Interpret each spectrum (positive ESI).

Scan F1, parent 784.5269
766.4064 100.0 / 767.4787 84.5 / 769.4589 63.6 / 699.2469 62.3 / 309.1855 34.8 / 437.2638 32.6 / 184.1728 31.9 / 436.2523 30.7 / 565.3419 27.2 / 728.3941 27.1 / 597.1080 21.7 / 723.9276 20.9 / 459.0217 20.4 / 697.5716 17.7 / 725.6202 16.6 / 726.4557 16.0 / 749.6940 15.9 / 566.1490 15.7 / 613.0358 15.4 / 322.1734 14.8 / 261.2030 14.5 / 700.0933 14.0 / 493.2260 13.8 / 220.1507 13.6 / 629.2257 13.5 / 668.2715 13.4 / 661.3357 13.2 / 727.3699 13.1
Best ion formula, uncertain: C48H70N3O6+. Another ion of the same compound would help confirm this. Some main peaks are unassigned, so the spectrum may be mixed. RT = 848 s

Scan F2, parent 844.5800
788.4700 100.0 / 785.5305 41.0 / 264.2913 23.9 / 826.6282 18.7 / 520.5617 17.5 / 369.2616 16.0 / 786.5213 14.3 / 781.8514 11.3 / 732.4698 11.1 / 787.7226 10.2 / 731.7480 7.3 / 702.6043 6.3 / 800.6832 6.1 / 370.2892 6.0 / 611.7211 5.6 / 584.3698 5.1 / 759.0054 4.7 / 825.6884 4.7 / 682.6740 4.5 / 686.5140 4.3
Best ion formula, uncertain: C49H83NO8P+. A better scan would help confirm this. Some main peaks are unassigned, so the spectrum may be mixed. RT = 845 s

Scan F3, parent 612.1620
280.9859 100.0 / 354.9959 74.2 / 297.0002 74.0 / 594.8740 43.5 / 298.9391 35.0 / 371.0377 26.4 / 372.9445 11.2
Reads as siloxane background ion. A better scan would help confirm this. Estimated probability 0.93. RT = 832 s

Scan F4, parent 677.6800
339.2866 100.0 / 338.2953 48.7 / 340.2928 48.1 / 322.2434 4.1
Best ion formula, uncertain: C44H87N2O2+. What was isolated is the M+2 isotope of that ion. RT = 829 s

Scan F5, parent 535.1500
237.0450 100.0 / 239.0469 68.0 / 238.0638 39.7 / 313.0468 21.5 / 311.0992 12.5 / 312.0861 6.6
Ranked ion formulas (unconfirmed): C28H24FN2O8+ 0.09. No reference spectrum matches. RT = 860 s

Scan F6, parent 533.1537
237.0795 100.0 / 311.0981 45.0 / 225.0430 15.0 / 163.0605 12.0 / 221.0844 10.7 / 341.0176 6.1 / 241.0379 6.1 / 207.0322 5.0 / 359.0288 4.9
Ranked ion formulas (unconfirmed): C20H29N4O11S+ 0.25. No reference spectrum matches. RT = 855 s

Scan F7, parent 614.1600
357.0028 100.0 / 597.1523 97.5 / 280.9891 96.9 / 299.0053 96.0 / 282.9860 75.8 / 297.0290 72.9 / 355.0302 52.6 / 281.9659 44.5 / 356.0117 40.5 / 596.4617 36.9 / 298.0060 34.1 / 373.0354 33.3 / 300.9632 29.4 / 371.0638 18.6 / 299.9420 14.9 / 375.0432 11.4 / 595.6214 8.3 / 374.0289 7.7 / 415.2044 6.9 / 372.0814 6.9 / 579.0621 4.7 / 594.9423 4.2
Reads as siloxane background ion. A better scan would help confirm this. Estimated probability 0.93. RT = 837 s

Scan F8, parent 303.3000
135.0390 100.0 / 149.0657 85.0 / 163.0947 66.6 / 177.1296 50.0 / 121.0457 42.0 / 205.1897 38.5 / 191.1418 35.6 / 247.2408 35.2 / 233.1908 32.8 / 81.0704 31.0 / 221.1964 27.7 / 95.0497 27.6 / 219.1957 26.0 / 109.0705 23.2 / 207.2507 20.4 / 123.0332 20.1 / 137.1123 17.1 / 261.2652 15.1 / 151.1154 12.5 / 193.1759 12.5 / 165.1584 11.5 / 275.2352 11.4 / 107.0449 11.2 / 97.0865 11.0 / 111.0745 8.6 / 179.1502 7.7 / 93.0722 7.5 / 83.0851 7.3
Small ions: 95.0497 C6H7O+, 83.0851 C6H11+, 81.0704 C6H9+. Formula: undetermined. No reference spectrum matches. RT = 830 s

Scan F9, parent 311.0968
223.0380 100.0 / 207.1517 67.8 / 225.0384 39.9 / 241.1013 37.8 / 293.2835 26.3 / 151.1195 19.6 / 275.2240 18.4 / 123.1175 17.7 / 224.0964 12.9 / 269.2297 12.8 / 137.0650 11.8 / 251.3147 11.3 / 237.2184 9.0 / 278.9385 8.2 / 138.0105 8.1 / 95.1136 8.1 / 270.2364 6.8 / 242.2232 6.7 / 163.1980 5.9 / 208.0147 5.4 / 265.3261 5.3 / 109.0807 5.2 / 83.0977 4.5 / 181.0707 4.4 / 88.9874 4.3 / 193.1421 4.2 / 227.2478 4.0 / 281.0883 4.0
Reads as siloxane background ion. A better scan would help confirm this. Estimated probability 0.93. RT = 862 s

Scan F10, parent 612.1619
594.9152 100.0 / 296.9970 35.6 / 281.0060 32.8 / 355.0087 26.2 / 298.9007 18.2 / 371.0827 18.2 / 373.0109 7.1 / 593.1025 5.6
Reads as siloxane background ion. A better scan would help confirm this. Estimated probability 0.93. RT = 857 s

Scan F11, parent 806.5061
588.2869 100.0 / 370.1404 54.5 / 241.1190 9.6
Best ion formula, uncertain: C48H69N3NaO6+. A better scan would help confirm this. RT = 843 s

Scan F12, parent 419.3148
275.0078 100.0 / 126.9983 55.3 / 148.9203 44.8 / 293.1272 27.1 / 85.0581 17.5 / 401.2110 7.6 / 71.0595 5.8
The ion is C26H43O4+. A better scan would help confirm this. Some main peaks are unassigned, so the spectrum may be mixed. RT = 841 s

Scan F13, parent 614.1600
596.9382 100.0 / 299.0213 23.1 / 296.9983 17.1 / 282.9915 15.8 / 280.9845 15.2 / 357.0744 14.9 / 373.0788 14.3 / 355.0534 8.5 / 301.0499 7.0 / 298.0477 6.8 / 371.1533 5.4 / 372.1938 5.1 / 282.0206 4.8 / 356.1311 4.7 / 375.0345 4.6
Reads as siloxane background ion. A better scan would help confirm this. Estimated probability 0.93. RT = 857 s

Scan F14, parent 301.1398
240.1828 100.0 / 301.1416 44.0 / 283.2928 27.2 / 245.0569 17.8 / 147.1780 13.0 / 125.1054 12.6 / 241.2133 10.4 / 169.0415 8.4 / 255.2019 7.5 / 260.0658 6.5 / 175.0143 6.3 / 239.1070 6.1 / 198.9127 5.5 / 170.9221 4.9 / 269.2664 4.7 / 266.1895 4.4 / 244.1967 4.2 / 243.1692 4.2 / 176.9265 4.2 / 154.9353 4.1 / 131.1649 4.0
The ion is C16H22NaO4+. Another ion of the same compound would help confirm this. Some main peaks are unassigned, so the spectrum may be mixed. RT = 866 s

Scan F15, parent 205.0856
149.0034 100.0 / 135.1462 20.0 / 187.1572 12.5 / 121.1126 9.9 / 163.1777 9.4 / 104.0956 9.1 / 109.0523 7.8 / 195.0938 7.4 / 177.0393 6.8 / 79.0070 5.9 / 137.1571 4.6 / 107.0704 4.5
Best ion formula, uncertain: C12H13O3+. A better scan would help confirm this. Some main peaks are unassigned, so the spectrum may be mixed. RT = 831 s

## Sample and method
Acquired on: LTQ Velos ETD
Study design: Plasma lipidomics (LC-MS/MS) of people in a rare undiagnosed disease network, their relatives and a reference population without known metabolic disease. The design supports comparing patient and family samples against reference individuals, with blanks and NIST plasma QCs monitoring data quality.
Run type: pooled QC
Method: LC-MS/MS lipidomics positive mode
Study: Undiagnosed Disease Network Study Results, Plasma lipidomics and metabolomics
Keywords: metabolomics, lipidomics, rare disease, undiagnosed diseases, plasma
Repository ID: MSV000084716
